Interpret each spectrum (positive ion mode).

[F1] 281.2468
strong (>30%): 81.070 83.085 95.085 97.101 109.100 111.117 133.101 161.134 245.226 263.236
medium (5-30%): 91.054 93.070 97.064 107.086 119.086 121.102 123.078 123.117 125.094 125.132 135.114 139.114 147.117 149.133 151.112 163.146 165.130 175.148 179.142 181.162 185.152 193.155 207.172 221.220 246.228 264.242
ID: C18H33O2+; most likely C18H32O2 as [M+H]+. No structure assigned. tR 4.4 min.
Annotated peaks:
81.070 C6H9+
83.085 C6H11+
91.054 C7H7+
93.070 C7H9+
95.085 C7H11+
97.064 C6H9O+
97.101 C7H13+
107.086 C8H11+
109.100 C8H13+
111.117 C8H15+
123.117 C9H15+
125.132 C9H17+
133.101 C10H13+
147.117 C11H15+
151.112 C10H15O+
179.142 C12H19O+
185.152 C11H21O2+ (loss of C7H12)
245.226 C18H29+ (loss of 2 H2O)
263.236 C18H31O+ (loss of H2O)

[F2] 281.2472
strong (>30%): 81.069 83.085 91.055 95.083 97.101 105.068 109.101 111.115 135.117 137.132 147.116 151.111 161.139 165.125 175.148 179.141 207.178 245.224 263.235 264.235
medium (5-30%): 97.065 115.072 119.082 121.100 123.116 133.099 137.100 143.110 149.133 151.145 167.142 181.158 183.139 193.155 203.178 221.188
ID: Composition C18H33O2+; not identified further. A better scan would help confirm this. tR 4.5 min.
Annotated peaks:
81.069 C6H9+
83.085 C6H11+
91.055 C7H7+
97.065 C6H9O+
97.101 C7H13+
109.101 C8H13+
121.100 C9H13+
123.116 C9H15+
135.117 C10H15+
137.132 C10H17+
147.116 C11H15+
151.111 C10H15O+
167.142 C11H19O+
181.158 C12H21O+
245.224 C18H29+ (loss of 2 H2O)
263.235 C18H31O+ (loss of H2O)

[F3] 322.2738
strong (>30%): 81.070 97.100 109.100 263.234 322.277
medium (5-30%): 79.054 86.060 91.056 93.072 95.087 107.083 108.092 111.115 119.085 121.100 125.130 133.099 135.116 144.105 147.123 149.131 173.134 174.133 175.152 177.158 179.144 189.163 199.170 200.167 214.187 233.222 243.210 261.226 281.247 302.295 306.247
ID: Composition C20H36NO2+; not identified further. tR 4.5 min.

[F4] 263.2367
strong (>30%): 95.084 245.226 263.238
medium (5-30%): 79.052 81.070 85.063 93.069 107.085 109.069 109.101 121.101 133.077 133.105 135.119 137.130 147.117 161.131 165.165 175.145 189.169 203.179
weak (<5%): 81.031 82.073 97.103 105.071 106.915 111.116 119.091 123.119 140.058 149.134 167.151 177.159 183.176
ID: Precursor loses H2O to 245.226. Fragments with one fitting formula: 147.117 C11H15+, 121.101 C9H13+, 111.116 C8H15+, 109.101 C8H13+, 107.085 C8H11+, 81.070 C6H9+. tR 4.5 min.

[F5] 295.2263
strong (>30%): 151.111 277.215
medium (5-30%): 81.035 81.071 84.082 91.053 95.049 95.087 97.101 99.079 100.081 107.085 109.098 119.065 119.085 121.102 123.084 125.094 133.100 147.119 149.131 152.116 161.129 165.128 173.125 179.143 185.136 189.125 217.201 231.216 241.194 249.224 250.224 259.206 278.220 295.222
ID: Composition C18H31O3+; not identified further. A better scan would help confirm this. tR 4.5 min.
Annotated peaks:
91.053 C7H7+
95.049 C6H7O+
97.101 C7H13+
107.085 C8H11+
119.085 C9H11+
121.102 C9H13+
149.131 C11H17+
151.111 C10H15O+
179.143 C12H19O+
241.194 C18H25+ (loss of 3 H2O)
277.215 C18H29O2+ (loss of H2O)
295.222 C18H31O3+ precursor

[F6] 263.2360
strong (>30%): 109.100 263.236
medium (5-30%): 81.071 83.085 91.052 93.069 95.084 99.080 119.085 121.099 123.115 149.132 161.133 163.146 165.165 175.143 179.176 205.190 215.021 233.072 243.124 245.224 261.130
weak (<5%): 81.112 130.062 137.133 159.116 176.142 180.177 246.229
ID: Composition C18H31O+; not identified further. A better scan would help confirm this. tR 4.5 min.

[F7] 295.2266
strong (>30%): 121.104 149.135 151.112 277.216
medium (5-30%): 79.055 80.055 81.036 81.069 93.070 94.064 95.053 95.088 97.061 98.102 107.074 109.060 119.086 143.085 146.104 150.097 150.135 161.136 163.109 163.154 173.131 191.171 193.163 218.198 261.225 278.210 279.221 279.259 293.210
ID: Composition C18H31O3+; not identified further. Some main peaks are unassigned, so the spectrum may be mixed. tR 4.6 min.

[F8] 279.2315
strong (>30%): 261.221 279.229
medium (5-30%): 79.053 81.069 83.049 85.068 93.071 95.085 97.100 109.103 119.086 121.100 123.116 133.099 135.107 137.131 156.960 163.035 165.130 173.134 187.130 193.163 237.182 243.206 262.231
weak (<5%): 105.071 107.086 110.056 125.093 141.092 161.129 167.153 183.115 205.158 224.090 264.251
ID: Composition C18H31O2+; not identified further. tR 4.6 min.

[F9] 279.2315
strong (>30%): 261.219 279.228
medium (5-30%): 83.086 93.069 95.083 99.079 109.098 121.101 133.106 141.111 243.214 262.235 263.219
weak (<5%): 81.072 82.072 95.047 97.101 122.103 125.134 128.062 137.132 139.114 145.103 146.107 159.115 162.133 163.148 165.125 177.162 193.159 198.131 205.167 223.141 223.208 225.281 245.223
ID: Fragments with one fitting formula: 137.132 C10H17+, 121.101 C9H13+, 97.101 C7H13+, 93.069 C7H9+, 83.086 C6H11+. tR 4.6 min.

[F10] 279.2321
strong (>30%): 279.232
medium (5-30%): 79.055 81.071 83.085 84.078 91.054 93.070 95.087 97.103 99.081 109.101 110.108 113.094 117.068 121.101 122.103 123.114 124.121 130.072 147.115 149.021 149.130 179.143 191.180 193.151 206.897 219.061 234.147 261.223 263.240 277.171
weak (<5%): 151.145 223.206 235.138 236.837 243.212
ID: Composition C18H31O2+; not identified further. tR 4.6 min.

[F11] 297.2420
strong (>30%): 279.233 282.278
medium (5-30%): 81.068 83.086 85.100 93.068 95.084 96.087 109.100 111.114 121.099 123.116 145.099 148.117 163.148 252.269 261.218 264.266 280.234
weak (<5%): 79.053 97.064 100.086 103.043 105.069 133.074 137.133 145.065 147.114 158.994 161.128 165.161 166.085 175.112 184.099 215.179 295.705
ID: Composition C18H33O3+; not identified further. Some main peaks are unassigned, so the spectrum may be mixed. tR 4.7 min.

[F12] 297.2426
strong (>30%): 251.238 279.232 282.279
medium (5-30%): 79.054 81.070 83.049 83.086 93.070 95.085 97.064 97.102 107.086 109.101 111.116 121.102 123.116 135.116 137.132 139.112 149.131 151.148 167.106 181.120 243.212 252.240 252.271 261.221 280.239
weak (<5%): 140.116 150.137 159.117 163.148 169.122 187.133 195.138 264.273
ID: C18H33O3+; most likely C18H32O3 as [M+H]+. No structure assigned. tR 4.7 min.
Annotated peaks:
79.054 C6H7+
81.070 C6H9+
83.049 C5H7O+
83.086 C6H11+
93.070 C7H9+
95.085 C7H11+
97.064 C6H9O+
97.102 C7H13+
107.086 C8H11+
109.101 C8H13+
111.116 C8H15+
121.102 C9H13+
123.116 C9H15+
135.116 C10H15+
137.132 C10H17+
139.112 C9H15O+
149.131 C11H17+
151.148 C11H19+
159.117 C12H15+
163.148 C12H19+
167.106 C10H15O2+
169.122 C10H17O2+
187.133 C10H19O3+
261.221 C18H29O+ (loss of 2 H2O)
279.232 C18H31O2+ (loss of H2O)

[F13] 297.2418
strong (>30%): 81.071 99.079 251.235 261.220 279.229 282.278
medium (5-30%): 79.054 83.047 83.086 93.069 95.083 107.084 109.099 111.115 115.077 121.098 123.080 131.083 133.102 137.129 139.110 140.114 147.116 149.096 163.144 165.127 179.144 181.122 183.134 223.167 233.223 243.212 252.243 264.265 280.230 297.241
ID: Composition C18H33O3+; not identified further. tR 4.8 min.

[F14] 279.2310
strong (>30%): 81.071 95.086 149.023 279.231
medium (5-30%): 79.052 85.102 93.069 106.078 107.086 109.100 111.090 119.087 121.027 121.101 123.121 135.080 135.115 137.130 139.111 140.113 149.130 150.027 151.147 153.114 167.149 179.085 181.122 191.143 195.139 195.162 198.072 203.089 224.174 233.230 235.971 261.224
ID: Composition C18H31O2+; not identified further. tR 4.8 min.

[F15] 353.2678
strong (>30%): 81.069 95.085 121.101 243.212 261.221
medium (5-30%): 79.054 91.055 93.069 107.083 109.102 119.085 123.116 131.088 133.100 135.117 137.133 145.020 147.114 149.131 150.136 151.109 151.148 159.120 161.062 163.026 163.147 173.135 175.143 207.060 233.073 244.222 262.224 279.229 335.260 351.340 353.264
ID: A weak lead: MG 18:3, C21H36O4, [M+H]+. tR 4.8 min.
Annotated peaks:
79.054 C6H7+
81.069 C6H9+
93.069 C7H9+
95.085 C7H11+
119.085 C9H11+
121.101 C9H13+
123.116 C9H15+
133.100 C10H13+
135.117 C10H15+
137.133 C10H17+
149.131 C11H17+
151.148 C11H19+
163.147 C12H19+
261.221 C18H29O+ (loss of C3H8O3)
353.264 C21H37O4+ precursor

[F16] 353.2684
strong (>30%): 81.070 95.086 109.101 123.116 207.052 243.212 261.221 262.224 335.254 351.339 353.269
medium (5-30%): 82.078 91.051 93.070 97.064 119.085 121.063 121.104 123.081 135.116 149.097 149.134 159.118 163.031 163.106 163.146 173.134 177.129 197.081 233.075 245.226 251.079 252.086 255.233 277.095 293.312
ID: A weak lead: MG 18:3, C21H36O4, [M+H]+. tR 4.8 min.

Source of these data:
Source: Homo sapiens
MS platform: maXis
Study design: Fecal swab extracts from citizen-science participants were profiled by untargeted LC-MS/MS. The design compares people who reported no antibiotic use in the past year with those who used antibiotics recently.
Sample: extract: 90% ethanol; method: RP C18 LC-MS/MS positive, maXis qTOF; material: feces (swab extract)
Dataset: AMG 500 antibiotics 09222016
